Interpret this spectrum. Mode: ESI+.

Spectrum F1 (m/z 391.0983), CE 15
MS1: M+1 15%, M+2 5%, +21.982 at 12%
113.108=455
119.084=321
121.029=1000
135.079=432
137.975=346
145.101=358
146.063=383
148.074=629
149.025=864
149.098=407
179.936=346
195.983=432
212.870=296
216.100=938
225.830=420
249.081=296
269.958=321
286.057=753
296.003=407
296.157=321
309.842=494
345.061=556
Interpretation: Small ions: 113.108 C6H13N2+. Ranked ion formulas (unconfirmed): C17H20N4O3PS+ (score 0.15, explains 78%); C18H20ClN4O2S+ (score 0.10, explains 78%). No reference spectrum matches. Eluted at 3.8 min.

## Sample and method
MS platform: Waters SYNAPT G2-S
